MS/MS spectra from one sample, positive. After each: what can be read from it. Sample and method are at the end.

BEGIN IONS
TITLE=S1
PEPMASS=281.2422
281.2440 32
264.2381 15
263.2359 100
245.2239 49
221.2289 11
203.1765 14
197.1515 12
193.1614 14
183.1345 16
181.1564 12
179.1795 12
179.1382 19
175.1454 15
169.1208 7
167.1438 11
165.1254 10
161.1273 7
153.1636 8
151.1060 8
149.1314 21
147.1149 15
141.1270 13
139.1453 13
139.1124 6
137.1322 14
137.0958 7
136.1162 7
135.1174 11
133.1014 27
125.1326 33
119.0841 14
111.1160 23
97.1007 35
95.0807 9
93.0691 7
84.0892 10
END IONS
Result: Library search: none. No formula scored well. Small ions: 151.1060 C5H15N2O3+. Retention time: 368 s.

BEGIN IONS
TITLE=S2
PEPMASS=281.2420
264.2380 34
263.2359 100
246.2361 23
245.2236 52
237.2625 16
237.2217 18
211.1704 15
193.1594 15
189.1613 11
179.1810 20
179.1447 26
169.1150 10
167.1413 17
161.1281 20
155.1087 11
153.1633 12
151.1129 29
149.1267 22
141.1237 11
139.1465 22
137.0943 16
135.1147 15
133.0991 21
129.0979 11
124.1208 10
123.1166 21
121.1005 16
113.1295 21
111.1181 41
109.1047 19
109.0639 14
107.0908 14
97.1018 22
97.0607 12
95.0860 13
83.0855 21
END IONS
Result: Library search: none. No formula scored well. Small ions: 149.1267 C6H17N2O2+. Retention time: 369 s.

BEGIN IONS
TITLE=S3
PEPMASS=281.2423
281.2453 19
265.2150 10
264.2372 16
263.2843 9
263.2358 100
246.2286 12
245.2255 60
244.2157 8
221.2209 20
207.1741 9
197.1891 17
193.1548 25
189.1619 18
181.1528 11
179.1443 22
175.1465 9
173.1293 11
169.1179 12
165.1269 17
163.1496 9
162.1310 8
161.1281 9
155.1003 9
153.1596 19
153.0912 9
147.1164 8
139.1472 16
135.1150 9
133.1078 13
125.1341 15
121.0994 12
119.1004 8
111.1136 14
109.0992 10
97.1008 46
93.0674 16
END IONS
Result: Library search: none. No formula scored well. Losses from the precursor: C2H4O2 to 221.2209. Retention time: 370 s.

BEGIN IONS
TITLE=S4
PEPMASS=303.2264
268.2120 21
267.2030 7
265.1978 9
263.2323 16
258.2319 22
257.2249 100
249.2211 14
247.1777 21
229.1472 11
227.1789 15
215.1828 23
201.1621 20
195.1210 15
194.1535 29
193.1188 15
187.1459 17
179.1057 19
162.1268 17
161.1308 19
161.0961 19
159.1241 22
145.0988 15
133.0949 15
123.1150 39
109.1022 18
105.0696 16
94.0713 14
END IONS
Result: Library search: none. Tentative formulas, best first: C15H31N2O4+ 0.72. Top candidate: [M+H]+ of C15H30N2O4. Assuming C15H31N2O4+: peaks explained: 257.2249 C14H29N2O2+, 194.1535 C12H20NO+, 161.1308 C12H17+, 161.0961 C11H13O+, 123.1150 C9H15+, 109.1022 C8H13+. Retention time: 376 s.

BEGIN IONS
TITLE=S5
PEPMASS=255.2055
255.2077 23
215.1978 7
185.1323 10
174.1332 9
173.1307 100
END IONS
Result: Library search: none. Tentative formulas, best first: C14H27N2O2+ 0.46. Retention time: 393 s.

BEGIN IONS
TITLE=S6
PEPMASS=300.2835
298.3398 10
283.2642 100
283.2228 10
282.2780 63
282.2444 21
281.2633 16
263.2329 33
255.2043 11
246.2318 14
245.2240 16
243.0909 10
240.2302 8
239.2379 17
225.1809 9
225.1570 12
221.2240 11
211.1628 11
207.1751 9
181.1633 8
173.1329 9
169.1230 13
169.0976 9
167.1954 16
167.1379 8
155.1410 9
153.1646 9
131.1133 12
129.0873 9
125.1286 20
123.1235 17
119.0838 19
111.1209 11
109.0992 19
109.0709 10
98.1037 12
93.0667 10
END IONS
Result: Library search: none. No formula scored well. Retention time: 405 s.

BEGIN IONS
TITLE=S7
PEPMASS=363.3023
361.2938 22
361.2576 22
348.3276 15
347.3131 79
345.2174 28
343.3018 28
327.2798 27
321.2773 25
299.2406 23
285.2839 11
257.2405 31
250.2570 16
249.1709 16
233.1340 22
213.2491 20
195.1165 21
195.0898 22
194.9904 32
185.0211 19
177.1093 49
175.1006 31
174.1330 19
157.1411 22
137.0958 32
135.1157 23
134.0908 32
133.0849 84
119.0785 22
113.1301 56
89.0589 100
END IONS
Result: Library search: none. No formula scored well. Losses from the precursor: 2 H2O to 327.2798. Small ions: 89.0589 C4H9O2+. Commonly read as 89.0589 (polyethylene glycol unit), though other structures fit. Retention time: 406 s.

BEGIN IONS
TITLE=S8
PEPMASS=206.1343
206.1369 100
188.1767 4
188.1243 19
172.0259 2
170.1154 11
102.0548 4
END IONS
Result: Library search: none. No formula scored well. Losses from the precursor: H2O to 188.1243. Retention time: 407 s.

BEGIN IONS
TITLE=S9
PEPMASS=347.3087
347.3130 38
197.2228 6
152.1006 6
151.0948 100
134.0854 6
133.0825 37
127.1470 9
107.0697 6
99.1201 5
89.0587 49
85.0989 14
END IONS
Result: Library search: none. No formula scored well. Small ions: 127.1470 C9H19+, 107.0697 C4H11O3+, 89.0587 C4H9O2+. Commonly read as 89.0587 (polyethylene glycol unit), though other structures fit. Retention time: 410 s.

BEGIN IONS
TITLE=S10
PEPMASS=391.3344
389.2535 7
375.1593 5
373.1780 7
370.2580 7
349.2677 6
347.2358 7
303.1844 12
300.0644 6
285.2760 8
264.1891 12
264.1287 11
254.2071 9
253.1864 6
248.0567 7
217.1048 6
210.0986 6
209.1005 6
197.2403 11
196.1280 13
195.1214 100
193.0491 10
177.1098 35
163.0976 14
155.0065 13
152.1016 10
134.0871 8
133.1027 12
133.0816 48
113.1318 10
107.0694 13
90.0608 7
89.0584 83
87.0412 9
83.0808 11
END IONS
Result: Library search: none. No formula scored well. Small ions: 113.1318 C8H17+, 107.0694 C4H11O3+, 89.0584 C4H9O2+. Commonly read as 89.0584 (polyethylene glycol unit), though other structures fit. Retention time: 414 s.

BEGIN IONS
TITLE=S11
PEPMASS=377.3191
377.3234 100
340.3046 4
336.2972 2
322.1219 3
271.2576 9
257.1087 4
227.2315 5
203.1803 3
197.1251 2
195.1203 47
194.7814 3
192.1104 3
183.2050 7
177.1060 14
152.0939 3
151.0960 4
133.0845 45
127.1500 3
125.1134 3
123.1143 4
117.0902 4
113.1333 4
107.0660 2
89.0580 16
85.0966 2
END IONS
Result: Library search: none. No formula scored well. Small ions: 113.1333 C8H17+, 89.0580 C4H9O2+. Commonly read as 89.0580 (polyethylene glycol unit), though other structures fit. Retention time: 425 s.

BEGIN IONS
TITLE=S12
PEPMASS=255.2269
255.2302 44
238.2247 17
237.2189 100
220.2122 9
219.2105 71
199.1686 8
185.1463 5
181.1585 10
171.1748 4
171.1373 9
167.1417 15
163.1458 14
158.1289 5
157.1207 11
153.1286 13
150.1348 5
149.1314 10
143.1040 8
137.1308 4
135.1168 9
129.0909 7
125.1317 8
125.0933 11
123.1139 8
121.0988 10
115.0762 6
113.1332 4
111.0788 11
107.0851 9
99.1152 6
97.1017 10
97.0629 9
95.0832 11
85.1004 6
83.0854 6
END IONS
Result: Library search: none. No formula scored well. Retention time: 430 s.

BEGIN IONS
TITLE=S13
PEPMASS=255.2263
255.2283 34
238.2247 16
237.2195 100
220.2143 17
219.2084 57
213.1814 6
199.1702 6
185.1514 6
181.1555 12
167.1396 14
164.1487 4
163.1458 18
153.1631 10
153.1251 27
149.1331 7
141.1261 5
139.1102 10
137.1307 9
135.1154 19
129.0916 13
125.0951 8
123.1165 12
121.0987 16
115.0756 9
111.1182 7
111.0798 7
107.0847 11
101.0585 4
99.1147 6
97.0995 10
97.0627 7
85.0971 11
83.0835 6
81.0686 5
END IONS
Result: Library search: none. No formula scored well. Retention time: 431 s.

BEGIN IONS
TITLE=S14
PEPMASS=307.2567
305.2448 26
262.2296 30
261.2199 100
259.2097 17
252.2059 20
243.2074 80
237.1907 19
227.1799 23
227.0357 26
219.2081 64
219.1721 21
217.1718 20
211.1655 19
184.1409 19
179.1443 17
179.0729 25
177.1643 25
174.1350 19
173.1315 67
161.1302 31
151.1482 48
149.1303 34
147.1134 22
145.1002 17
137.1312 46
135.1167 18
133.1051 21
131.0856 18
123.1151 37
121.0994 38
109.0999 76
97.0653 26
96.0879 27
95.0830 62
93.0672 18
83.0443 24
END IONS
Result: Tentative composition C20H33O2+. The selected precursor is its M+2 isotope peak. (p = 0.60). Retention time: 432 s.

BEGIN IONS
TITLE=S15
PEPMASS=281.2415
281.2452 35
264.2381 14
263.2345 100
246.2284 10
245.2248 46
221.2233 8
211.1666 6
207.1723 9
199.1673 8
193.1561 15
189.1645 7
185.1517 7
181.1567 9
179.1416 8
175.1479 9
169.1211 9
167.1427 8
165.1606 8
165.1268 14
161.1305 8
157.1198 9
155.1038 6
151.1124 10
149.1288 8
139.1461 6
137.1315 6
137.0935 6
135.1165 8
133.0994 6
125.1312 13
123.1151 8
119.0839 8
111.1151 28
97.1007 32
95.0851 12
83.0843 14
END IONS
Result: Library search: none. No formula scored well. Retention time: 440 s.

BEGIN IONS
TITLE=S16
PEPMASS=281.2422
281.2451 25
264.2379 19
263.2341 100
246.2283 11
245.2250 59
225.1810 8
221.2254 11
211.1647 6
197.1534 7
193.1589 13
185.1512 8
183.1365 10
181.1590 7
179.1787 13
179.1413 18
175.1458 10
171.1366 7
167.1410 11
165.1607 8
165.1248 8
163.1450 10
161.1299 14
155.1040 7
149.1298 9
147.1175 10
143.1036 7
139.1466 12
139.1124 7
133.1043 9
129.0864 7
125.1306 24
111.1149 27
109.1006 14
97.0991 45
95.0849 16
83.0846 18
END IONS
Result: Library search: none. No formula scored well. Retention time: 441 s.

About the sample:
Organism: Homo sapiens
Mass spectrometer: maXis
Preparation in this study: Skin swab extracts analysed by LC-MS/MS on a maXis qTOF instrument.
Material: skin swab extract
Study: skin swabs
MassIVE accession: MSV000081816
